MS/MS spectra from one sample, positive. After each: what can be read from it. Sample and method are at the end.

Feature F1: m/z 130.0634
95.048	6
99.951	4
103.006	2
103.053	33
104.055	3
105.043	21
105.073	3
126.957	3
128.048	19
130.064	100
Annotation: Composition C9H8N+; not identified further. A better scan would help confirm this. Retention 97 s.

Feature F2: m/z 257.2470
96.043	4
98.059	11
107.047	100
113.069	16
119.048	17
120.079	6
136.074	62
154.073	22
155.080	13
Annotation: Ion formula probably C16H33O2+. A better scan would help confirm this. Some main peaks are unassigned, so the spectrum may be mixed. Retention 98 s.

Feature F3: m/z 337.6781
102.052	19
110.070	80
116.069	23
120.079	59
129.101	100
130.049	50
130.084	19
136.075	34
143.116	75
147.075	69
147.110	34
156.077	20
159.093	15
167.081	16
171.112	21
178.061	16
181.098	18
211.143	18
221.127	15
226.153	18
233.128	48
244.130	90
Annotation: Low-mass fragments fit 116.069 C5H10NO2+. Retention 235 s.

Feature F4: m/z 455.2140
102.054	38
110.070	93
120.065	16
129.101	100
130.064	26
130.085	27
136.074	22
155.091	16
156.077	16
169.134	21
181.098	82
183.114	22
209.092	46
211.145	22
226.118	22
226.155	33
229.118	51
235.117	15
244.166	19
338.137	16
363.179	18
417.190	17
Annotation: Ion C20H31N4O8+, likely [M+H-H2O]+ of C20H32N4O9; structure open. A better scan would help confirm this. Retention 238 s.
Structure candidates for C20H32N4O9 [M+H-H2O]+, most likely first: 13% CC(C)C(NC(=O)C(CCC(=O)O)NC(=O)C1CCCN1C(=O)C(N)CCC(=O)O)C(=O)O (in silico); 87% something else
Peaks: 417.190 C17H29N4O8+ (C3H2 lost); 244.166 C16H22NO+; 211.145 C16H19+; 183.114 C14H15+; 181.098 C14H13+; 169.134 C9H17N2O+; 155.091 C6H11N4O+; 136.074 C8H10NO+; 130.085 C6H12NO2+; 130.064 C9H8N+; 129.101 C6H13N2O+; 120.065 C4H10NO3+; 110.070 C5H8N3+; 102.054 C4H8NO2+

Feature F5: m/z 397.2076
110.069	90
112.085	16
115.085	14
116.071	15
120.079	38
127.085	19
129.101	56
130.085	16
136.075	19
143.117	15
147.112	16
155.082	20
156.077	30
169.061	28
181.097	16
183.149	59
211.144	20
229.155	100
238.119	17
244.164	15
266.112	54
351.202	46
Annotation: Ion C18H29N4O6+, likely [M+H]+ of C18H28N4O6; structure open. Retention 244 s.
Peaks: 351.202 C17H27N4O4+ (CH2O2 lost); 244.164 C11H22N3O3+; 183.149 C10H19N2O+; 181.097 C9H13N2O2+; 169.061 C7H9N2O3+; 155.082 C7H11N2O2+; 147.112 C6H15N2O2+; 143.117 C7H15N2O+; 136.075 C8H10NO+; 130.085 C6H12NO2+; 129.101 C6H13N2O+; 127.085 C6H11N2O+; 120.079 C8H10N+; 116.071 C5H10NO2+; 115.085 C5H11N2O+; 112.085 C5H10N3+; 110.069 C5H8N3+

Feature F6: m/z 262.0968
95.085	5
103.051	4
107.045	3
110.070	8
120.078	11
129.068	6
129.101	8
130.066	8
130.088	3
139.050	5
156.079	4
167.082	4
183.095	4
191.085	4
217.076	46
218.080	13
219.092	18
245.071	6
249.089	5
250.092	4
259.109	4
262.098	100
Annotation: Ion C16H12N3O+, likely [M+H]+ of C16H11N3O; structure open. A better scan would help confirm this. Retention 260 s.
Peaks: 262.098 C16H12N3O+ precursor; 245.071 C16H9N2O+ (NH3 lost); 219.092 C15H11N2+ (HNCO lost); 217.076 C15H9N2+ (CH3NO lost); 191.085 C15H11+ (CHN3O lost); 129.068 C10H9+

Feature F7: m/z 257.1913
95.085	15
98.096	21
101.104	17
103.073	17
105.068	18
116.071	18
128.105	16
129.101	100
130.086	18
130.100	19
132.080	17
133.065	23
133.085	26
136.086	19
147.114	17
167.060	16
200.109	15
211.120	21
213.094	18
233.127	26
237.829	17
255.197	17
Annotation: The ion at 129.101 would be the monomer if this is a proton-bound dimer. Retention 273 s.

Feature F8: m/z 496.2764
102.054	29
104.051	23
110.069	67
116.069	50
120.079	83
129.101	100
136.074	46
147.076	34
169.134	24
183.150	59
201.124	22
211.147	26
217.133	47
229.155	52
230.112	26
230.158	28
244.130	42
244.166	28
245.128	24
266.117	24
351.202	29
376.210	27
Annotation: Ion C23H38N5O7+, likely [M+H]+ of C23H37N5O7; structure open. Likely class: Polypeptides. A better scan would help confirm this. Retention 283 s.
Structure candidates for C23H37N5O7 [M+H]+, most likely first: 12% CCC(C)C(NC(=O)C1CCCN1C(=O)CNC(=O)C1CCC(=O)N1)C(=O)NC(C(=O)O)C(C)C (in silico); 3% CC(C)CC(NC(=O)C1CCCN1C(=O)CNC(=O)C1CCC(=O)N1)C(=O)NC(C(=O)O)C(C)C (in silico); 85% something else
Peaks: 266.117 C17H16NO2+; 244.130 C15H18NO2+; 230.158 C9H20N5O2+; 230.112 C9H16N3O4+; 217.133 C13H17N2O+; 211.147 C16H19+; 169.134 C9H17N2O+; 147.076 C5H11N2O3+; 136.074 C8H10NO+; 129.101 C6H13N2O+; 120.079 C8H10N+; 116.069 C5H10NO2+; 110.069 C5H8N3+; 102.054 C4H8NO2+

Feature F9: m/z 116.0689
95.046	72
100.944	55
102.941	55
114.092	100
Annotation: Ion formula probably C5H10NO2+. Possibly formed in the source. Some main peaks are unassigned, so the spectrum may be mixed. Retention 284 s.

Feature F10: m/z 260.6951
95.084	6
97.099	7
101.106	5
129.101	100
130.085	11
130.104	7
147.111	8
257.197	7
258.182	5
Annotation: No annotation. Retention 288 s.

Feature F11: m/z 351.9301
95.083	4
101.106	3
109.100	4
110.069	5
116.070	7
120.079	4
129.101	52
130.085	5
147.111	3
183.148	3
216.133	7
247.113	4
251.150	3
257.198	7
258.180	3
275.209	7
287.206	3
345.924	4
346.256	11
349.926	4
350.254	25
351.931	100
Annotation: Low-mass fragments fit 116.070 C5H10NO2+, 101.106 C5H13N2+. Retention 300 s.

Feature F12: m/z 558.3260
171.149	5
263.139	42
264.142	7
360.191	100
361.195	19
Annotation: Likely CC(C)C(N)C(=O)NC(C(=O)N1CCCC1C(=O)N1CCCC1C(=O)NC(Cc1ccccc1)C(=O)O)C(C)C or a close isomer (C29H43N5O6, [M+H]+). Likely class: Polypeptides. Retention 315 s.
Structure candidates for C29H43N5O6 [M+H]+, most likely first: 79% CC(C)C(N)C(=O)NC(C(=O)N1CCCC1C(=O)N1CCCC1C(=O)NC(Cc1ccccc1)C(=O)O)C(C)C; 21% something else
Peaks: 360.191 C19H26N3O4+; 171.149 C9H19N2O+

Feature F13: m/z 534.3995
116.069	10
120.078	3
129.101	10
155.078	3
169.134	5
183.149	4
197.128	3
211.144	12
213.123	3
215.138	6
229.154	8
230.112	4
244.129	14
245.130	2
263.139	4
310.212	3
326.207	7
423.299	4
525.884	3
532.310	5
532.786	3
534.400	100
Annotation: Low-mass fragments fit 169.134 C9H17N2O+, 116.069 C5H10NO2+. Retention 321 s.

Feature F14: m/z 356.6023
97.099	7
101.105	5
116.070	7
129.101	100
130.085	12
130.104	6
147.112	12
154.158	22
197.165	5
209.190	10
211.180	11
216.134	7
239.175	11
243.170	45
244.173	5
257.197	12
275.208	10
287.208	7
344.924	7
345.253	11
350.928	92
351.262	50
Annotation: Low-mass fragments fit 154.158 C10H20N+, 116.070 C5H10NO2+, 101.105 C5H13N2+, 97.099 C7H13+. Retention 328 s.

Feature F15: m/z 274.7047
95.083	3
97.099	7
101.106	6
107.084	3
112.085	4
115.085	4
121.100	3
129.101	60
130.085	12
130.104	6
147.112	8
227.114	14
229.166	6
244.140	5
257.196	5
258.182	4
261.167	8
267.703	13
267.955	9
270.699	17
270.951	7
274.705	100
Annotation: No annotation. Retention 331 s.

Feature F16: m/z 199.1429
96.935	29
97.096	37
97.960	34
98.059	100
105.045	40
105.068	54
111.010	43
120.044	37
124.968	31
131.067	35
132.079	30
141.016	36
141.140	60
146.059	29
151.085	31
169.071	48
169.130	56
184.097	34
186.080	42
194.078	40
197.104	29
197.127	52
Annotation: Precursor loses CH2O to 169.130. Retention 339 s.

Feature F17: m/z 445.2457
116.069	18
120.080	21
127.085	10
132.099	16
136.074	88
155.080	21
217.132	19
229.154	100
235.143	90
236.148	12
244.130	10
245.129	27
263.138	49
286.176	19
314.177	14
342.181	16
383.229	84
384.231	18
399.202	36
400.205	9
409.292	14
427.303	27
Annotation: Ranked ion formulas (unconfirmed): C28H33N2O3+ (92% of fragment height). Precursor loses C2H6O to 399.202. Low-mass fragments fit 116.069 C5H10NO2+. Retention 365 s.

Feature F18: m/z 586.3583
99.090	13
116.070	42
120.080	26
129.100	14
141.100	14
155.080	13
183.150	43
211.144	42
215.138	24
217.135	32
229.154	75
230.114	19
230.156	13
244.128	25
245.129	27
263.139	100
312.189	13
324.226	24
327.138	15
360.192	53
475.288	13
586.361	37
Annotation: Ion C31H48N5O6+, likely [M+H]+ of C31H47N5O6; structure open. A better scan would help confirm this. Retention 377 s.
Peaks: 360.192 C19H26N3O4+; 245.129 C19H17+; 215.138 C10H19N2O3+; 155.080 C7H11N2O2+; 141.100 C7H13N2O+; 129.100 C6H13N2O+; 120.080 C8H10N+; 116.070 C5H10NO2+; 99.090 C5H11N2+

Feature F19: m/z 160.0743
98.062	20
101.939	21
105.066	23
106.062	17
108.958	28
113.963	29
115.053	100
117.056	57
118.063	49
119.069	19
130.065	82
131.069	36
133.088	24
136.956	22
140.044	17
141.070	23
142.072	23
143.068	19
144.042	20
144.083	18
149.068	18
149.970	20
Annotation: Ion C10H10NO+, likely [M+H]+ of C10H9NO; structure open. Some main peaks are unassigned, so the spectrum may be mixed. Retention 384 s.

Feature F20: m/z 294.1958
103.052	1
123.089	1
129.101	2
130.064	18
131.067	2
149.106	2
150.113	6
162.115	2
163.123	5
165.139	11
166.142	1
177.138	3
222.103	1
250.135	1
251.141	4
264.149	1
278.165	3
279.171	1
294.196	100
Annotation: Ranked ion formulas (unconfirmed): C19H24N3+ (82% of fragment height). If right, neutral C19H23N3, [M+H]+. Assuming C19H24N3+: peaks explained: 278.165 C18H20N3+, 264.149 C17H18N3+, 222.103 C14H12N3+, 177.138 C11H17N2+, 165.139 C10H17N2+, 163.123 C10H15N2+, 149.106 C9H13N2+, 130.064 C9H8N+, 123.089 C7H11N2+, 103.052 C8H7+. Retention 391 s.

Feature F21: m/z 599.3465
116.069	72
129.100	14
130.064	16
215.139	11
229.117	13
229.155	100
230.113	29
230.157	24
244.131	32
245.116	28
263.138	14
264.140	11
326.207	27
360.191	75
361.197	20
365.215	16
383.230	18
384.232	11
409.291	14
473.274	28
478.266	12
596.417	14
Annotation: Low-mass fragments fit 116.069 C5H10NO2+. Retention 395 s.

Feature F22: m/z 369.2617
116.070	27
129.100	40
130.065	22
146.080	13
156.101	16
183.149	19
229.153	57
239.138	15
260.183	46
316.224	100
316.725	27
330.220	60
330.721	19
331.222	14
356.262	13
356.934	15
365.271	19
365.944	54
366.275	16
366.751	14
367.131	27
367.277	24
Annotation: Low-mass fragments fit 146.080 C6H12NO3+, 116.070 C5H10NO2+. Retention 403 s.

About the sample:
Organism or sample type: Xenorhabdus
Mass spectrometer: impact
Preparation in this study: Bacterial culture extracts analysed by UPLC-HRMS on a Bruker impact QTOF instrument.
Study: Xenorhabdus Photorhabdus GoetheUni
